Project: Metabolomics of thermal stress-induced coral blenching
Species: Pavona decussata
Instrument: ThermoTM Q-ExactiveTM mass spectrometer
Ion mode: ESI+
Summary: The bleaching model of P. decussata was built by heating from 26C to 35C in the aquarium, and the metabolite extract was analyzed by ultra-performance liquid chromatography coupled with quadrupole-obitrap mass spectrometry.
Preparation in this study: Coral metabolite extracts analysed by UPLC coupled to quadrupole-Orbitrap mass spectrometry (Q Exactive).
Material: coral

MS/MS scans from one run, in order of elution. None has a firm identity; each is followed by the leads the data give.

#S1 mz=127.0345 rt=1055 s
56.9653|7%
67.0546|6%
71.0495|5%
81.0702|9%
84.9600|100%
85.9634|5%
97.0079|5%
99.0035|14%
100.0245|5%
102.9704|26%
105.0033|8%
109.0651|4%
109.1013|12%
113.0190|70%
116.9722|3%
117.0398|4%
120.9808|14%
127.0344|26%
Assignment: Neutral losses: C2H4 to 99.0035. Low-mass fragments fit 67.0546 C5H7+.

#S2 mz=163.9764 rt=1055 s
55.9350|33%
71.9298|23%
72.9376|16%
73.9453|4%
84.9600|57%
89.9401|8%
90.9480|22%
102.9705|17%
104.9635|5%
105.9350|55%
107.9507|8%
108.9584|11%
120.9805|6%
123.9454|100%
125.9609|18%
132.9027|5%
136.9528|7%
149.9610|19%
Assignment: Likely inorganic or metal-containing ion.

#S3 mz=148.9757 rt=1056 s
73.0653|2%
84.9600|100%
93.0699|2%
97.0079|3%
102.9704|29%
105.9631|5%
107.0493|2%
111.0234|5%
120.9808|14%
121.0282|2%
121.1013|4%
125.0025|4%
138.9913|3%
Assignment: Neutral losses: CO to 120.9808, CH2O2 to 102.9704, CH2O2 + H2O to 84.9600.

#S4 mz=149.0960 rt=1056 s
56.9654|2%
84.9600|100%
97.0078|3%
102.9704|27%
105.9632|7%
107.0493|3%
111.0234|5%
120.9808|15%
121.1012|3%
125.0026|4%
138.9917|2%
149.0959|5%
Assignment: Best ion formula, uncertain: C10H13O+. The call may need more than this one scan. Much of the strong signal is not assigned to this ion.

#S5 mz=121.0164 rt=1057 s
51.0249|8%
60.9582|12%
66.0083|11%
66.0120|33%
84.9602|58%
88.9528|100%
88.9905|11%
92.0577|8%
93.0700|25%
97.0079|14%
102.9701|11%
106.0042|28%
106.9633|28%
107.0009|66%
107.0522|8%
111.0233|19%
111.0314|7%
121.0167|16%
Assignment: Neutral losses: CH4O to 88.9905.

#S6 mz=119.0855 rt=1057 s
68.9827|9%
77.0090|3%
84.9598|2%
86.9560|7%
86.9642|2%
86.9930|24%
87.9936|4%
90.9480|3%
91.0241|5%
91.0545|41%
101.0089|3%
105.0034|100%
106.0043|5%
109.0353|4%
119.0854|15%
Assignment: Neutral losses: C2H4 to 91.0545. Low-mass fragments fit 91.0545 C7H7+. Possible markers: 91.0545 (benzyl or tropylium).

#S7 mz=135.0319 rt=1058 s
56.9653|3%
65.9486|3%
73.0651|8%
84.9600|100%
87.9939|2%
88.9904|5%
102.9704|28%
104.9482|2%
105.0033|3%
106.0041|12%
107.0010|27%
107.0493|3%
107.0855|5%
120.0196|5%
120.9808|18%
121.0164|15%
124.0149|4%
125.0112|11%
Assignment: Reads as magnesium adduct ion (MgC3H11O2S+).

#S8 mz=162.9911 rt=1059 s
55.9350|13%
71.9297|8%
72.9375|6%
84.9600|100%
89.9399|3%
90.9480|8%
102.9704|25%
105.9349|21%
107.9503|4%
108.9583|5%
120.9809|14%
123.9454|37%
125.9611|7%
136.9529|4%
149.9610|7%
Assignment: Likely inorganic or metal-containing ion.

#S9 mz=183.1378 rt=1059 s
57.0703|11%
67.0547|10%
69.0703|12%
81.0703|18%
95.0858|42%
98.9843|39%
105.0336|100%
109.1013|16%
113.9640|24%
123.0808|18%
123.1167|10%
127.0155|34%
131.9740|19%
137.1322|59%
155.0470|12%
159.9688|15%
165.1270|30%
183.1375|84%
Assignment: Likely formula C11H18O2 ([M+H]+, ion C11H19O2+).

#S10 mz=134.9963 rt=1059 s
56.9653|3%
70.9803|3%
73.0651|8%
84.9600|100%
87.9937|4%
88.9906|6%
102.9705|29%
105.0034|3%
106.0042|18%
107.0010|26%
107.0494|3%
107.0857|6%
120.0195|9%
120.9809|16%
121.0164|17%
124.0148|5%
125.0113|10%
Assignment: Likely metal adduct ion.

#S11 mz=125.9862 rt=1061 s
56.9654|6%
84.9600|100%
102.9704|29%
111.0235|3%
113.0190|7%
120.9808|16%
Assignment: Reads as calcium adduct ion (CaC3H4NO2+).

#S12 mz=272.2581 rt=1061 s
57.0704|2%
66.0353|10%
85.1010|2%
100.0760|5% C5H10NO+
254.2474|100% C16H32NO+ (loss of H2O)
254.2750|3%
255.1748|2%
255.2508|12%
272.2579|52% C16H34NO2+ (precursor)
Assignment: Likely formula C16H33NO2 ([M+H]+, ion C16H34NO2+).
Ranked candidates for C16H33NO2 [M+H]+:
CCCCCCCCCCCCN1CCOC(O)C1 (in silico) (11%)
not listed (89%)

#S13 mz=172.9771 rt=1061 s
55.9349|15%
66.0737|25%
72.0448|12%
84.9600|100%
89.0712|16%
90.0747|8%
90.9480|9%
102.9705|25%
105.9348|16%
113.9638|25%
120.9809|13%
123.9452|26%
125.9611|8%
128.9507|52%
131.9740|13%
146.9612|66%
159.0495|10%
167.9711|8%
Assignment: Likely inorganic or metal-containing ion.

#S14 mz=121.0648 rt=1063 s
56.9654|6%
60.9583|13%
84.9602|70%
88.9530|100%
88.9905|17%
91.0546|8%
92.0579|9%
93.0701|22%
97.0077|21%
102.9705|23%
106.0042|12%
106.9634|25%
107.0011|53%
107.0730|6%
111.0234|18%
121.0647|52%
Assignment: Best ion formula, uncertain: C8H9O+. The call may need more than this one scan. Much of the strong signal is not assigned to this ion.

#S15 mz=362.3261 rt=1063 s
132.1020|1%
146.1178|1%
256.2642|2% C16H34NO+
300.2896|18% C18H38NO2+ (loss of C2H6O2)
301.2931|2%
362.3263|100% C20H44NO4+ (precursor)
Assignment: Likely formula C20H43NO4 ([M+H]+, ion C20H44NO4+).
Ranked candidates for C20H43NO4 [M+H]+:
CCCCCCCCCCCCN(CCOCCO)CCOCCO (36%)
not listed (64%)

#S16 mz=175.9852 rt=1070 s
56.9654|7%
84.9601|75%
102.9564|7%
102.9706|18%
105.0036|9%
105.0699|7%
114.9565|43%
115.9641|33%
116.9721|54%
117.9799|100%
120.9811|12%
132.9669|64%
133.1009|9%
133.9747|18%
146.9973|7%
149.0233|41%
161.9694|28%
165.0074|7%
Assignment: Likely inorganic or metal-containing ion.

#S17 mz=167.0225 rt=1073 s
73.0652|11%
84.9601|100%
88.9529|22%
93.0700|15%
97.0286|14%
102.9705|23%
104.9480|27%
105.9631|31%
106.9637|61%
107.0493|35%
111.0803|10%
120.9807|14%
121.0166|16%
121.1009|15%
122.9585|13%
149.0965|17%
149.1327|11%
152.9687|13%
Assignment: Likely inorganic or metal-containing ion.

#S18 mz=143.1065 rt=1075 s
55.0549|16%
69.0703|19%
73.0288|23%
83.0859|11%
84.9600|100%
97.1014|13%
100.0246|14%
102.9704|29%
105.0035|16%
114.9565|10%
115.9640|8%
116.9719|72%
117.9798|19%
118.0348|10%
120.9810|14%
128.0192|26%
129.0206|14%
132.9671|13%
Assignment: Likely formula C8H14O2 ([M+H]+, ion C8H15O2+). Much of the strong signal is not assigned to this ion.

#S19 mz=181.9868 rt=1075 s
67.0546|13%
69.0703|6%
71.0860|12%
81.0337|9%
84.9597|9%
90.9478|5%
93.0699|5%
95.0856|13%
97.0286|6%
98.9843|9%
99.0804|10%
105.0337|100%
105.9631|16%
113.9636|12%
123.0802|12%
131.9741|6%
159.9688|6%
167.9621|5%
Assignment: Reads as iron adduct ion (FeC3H10O5+). A better scan would help confirm this.

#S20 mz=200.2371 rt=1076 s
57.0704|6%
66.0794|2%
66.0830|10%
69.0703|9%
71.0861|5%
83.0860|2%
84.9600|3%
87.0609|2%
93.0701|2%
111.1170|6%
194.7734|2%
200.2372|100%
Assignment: Ion formula C13H30N+; adduct and structure open.

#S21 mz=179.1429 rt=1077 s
55.0550|8% C4H7+
67.0547|8% C5H7+
71.0859|21% C5H11+
79.0545|7% C6H7+
81.0339|4% C5H5O+ (loss of C7H14)
81.0702|14% C6H9+ (loss of C6H10O)
88.0220|11%
91.0544|5% C7H7+ (loss of C5H12O)
93.0701|4% C7H9+ (loss of C5H10O)
95.0857|8% C7H11+ (loss of C5H8O)
99.0806|19% C6H11O+ (loss of C6H8)
105.0700|9% C8H9+ (loss of C4H10O)
109.0649|15% C7H9O+ (loss of C5H10)
109.1014|4% C8H13+ (loss of C4H6O)
119.0855|6% C9H11+ (loss of C3H8O)
123.0807|8% C8H11O+ (loss of C4H8)
137.0597|53%
179.1429|100% C12H19O+ (precursor)
Assignment: Ion formula C12H19O+; adduct and structure open.

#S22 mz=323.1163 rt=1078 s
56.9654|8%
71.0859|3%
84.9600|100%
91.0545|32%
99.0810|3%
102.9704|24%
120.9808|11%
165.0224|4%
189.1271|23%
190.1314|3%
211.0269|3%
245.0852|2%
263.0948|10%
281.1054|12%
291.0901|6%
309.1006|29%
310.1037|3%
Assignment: Neutral losses: C2H2O to 281.1054, C2H4O2 to 263.0948. Low-mass fragments fit 91.0545 C7H7+. Possible markers: 91.0545 (benzyl or tropylium).

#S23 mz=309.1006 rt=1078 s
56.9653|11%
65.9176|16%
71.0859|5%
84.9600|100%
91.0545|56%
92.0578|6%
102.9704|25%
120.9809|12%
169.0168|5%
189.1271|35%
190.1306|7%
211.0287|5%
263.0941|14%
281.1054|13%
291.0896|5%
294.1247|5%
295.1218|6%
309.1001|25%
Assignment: Neutral losses: CO to 281.1054. Low-mass fragments fit 91.0545 C7H7+. Possible markers: 91.0545 (benzyl or tropylium).

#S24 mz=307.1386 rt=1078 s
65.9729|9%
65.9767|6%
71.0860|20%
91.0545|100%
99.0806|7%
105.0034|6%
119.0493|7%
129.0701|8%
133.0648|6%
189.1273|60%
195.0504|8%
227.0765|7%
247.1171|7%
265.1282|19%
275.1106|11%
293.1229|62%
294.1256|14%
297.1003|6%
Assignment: Ranked ion formulas (unconfirmed): C13H23O8+, score 0.41. Neutral losses: C2H2O to 265.1282. Low-mass fragments fit 99.0806 C6H11O+, 91.0545 C7H7+, 71.0860 C5H11+. Possible markers: 91.0545 (benzyl or tropylium).

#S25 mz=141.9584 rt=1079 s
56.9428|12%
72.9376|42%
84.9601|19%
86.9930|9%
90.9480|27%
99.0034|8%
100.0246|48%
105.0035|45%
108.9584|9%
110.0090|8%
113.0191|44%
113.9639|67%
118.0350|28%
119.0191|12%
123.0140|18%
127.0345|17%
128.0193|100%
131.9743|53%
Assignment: Reads as iron adduct ion (FeC3H4NO2+).
